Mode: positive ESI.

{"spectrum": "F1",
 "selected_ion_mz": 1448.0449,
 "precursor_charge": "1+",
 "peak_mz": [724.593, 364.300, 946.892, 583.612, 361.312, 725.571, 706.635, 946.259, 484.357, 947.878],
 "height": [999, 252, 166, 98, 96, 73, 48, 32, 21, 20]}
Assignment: Ion formula probably C82H149N2O14P2+. Another ion of the same compound would help confirm this. Much of the strong signal is not assigned to this ion. Elutes at 55.3 min.

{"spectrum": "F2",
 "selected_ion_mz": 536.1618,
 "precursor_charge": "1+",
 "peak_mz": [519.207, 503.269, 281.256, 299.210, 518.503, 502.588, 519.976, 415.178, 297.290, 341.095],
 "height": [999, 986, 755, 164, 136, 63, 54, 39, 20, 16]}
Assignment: Reads as siloxane background ion. A better scan would help confirm this. Estimated probability 0.93. Elutes at 55.5 min.

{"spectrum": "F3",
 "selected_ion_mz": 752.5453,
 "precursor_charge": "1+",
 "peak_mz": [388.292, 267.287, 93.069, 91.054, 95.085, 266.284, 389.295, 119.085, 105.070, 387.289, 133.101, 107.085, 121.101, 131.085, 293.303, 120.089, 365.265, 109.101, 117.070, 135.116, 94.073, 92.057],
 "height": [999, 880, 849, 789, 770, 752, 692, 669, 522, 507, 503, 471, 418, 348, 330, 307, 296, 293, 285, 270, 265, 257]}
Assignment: Fragments with one fitting formula: 133.101 C10H13+, 121.101 C9H13+, 119.085 C9H11+, 107.085 C8H11+, 105.070 C8H9+, 95.085 C7H11+, 93.069 C7H9+, 91.054 C7H7+. Possible markers: 91.054 (benzyl or tropylium). No confident formula. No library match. Elutes at 55.6 min.

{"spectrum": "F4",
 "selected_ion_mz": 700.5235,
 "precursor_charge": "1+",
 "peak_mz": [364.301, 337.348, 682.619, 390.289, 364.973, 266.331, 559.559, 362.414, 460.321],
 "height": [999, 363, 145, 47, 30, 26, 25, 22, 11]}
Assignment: Ion formula probably C39H75NO7P+. A better scan would help confirm this. Estimated probability 0.90. Elutes at 55.6 min.

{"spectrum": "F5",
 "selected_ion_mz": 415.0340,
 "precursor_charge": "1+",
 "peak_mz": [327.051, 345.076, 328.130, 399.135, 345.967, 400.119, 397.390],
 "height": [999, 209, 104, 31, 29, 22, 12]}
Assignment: Reads as inorganic or metal-containing ion. A better scan would help confirm this. Estimated probability 0.78. Elutes at 55.6 min.

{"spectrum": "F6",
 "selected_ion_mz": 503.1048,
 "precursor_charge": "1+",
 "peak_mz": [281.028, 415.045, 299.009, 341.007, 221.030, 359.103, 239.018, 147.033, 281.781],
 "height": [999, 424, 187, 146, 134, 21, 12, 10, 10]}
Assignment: Reads as siloxane background ion. A better scan would help confirm this. Estimated probability 0.93. Elutes at 55.7 min.

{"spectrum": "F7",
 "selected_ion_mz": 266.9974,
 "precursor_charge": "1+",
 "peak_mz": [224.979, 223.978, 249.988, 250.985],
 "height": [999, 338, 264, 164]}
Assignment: Reads as inorganic or metal-containing ion. Estimated probability 0.80. Elutes at 55.7 min.

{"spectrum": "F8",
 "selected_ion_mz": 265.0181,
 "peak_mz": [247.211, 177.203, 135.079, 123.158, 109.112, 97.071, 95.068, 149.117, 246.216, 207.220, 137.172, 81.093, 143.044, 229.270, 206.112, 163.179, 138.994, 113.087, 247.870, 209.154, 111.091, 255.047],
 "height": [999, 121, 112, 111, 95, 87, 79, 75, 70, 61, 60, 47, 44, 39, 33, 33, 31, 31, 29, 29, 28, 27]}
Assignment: Reads as inorganic or metal-containing ion. A better scan would help confirm this. Estimated probability 0.78. Elutes at 55.7 min.

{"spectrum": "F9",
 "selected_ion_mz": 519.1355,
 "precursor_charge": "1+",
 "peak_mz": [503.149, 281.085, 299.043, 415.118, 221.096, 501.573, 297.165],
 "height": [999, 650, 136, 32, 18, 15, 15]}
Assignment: Reads as siloxane background ion. A better scan would help confirm this. Estimated probability 0.93. Elutes at 55.7 min.

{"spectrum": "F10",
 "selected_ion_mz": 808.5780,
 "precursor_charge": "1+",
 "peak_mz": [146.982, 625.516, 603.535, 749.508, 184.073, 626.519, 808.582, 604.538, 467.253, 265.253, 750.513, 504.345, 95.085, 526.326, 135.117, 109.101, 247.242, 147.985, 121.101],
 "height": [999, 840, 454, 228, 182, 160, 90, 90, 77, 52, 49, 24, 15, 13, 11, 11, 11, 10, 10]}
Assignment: Precursor loses C3H9N to 749.508. Peaks explained: 749.508 C41H75NaO8P+, 603.535 C39H71O4+, 467.253 C23H41NaO6P+, 146.982 C2H5NaO4P+. Ion formula C44H84NNaO8P+; adduct and structure open. Likely class: Glycerophospholipids. Estimated probability 0.95. Elutes at 55.8 min.

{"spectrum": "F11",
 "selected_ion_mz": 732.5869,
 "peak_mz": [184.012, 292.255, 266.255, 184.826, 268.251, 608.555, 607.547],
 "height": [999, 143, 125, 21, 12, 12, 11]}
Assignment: Ion formula probably C41H83NO7P+. A better scan would help confirm this. Elutes at 55.8 min.

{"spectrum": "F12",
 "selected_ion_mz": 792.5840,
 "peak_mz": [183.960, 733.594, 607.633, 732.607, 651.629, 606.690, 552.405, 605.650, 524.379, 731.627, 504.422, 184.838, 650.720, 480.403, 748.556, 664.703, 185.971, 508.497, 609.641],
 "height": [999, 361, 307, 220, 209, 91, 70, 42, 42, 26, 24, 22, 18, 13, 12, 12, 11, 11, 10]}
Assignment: Ion formula probably C46H83NO7P+. A better scan would help confirm this. Much of the strong signal is not assigned to this ion. Elutes at 55.9 min.

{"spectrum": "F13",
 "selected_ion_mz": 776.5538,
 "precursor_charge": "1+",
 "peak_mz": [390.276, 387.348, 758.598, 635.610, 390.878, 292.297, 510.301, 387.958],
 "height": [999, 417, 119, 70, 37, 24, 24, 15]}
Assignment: Likely the lipid PE O-40:7 (C45H78NO7P, [M+H]+). Estimated probability 0.70. Elutes at 55.9 min.

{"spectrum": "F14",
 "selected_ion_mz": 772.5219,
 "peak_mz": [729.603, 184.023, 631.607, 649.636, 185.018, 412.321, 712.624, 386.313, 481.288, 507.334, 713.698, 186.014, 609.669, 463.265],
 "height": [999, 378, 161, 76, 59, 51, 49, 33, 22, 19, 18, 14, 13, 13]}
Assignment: Ion formula probably C45H75NO7P+. Much of the strong signal is not assigned to this ion. Elutes at 55.9 min.

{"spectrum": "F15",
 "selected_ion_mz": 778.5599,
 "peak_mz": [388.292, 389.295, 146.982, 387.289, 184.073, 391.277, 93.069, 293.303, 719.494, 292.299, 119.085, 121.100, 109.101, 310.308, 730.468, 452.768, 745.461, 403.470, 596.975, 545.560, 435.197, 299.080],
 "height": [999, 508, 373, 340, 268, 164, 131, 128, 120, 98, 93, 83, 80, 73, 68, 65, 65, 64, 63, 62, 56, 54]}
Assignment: Fragments with one fitting formula: 119.085 C9H11+, 109.101 C8H13+, 93.069 C7H9+. No confident formula. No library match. Elutes at 55.9 min.

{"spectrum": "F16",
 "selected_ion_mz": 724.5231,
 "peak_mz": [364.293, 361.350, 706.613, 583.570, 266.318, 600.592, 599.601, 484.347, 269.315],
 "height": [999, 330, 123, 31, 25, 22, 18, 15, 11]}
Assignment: Ion formula C41H75NO7P+; adduct and structure open. A better scan would help confirm this. Much of the strong signal is not assigned to this ion. Elutes at 56.0 min.

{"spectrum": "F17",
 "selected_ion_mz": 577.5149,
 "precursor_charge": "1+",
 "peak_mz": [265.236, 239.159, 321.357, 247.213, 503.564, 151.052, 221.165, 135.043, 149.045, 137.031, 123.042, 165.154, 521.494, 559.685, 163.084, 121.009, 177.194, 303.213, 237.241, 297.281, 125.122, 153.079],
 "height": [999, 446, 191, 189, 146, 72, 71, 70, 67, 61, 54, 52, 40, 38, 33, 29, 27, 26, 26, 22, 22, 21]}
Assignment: Ion formula C37H69O4+; adduct and structure open. A better scan would help confirm this. Much of the strong signal is not assigned to this ion. Elutes at 56.0 min.

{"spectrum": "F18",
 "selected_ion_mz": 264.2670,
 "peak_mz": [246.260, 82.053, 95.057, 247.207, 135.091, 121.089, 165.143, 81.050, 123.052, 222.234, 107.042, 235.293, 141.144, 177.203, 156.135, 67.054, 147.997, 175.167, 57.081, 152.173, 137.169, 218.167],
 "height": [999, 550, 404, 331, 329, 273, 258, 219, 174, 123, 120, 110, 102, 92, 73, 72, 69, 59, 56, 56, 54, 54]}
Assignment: Ion formula probably C18H34N+. Another ion of the same compound would help confirm this. Much of the strong signal is not assigned to this ion. Elutes at 56.0 min.

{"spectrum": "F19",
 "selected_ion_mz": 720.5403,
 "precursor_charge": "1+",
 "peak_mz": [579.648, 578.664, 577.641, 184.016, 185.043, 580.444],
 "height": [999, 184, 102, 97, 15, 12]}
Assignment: Ion formula probably C39H77NO8P+. The selected precursor is its M+2 isotope peak. Elutes at 56.1 min.

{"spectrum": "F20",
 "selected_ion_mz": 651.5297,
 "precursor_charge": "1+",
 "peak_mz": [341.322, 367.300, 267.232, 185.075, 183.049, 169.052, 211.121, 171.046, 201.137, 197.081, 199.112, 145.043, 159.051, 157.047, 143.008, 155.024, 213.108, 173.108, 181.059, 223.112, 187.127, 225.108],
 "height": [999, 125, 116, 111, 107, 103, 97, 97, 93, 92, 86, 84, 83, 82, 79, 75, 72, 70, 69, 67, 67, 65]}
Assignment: Ion formula C43H71O4+; adduct and structure open. A better scan would help confirm this. Elutes at 56.2 min.

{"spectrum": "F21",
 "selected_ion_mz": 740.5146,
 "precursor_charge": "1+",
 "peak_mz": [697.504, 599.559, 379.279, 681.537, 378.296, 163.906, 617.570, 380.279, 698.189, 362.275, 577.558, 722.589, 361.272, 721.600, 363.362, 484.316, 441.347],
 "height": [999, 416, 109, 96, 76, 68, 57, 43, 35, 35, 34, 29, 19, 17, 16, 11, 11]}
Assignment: Ion formula C39H76NNaO8P+; adduct and structure open. A better scan would help confirm this. Elutes at 56.3 min.

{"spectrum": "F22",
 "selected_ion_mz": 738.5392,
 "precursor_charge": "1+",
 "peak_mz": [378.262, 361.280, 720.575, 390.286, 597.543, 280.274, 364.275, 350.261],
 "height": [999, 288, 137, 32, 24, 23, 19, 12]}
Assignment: Ion formula probably C42H77NO7P+. A better scan would help confirm this. Estimated probability 0.82. Elutes at 56.3 min.

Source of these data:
Source: Homo sapiens
Acquired on: LTQ Orbitrap Velos
This injection: treatment: icMERS-CoV infection; method: lipidomics, positive mode; time: 12 hours; material: Calu-3 2B4 cells
Study: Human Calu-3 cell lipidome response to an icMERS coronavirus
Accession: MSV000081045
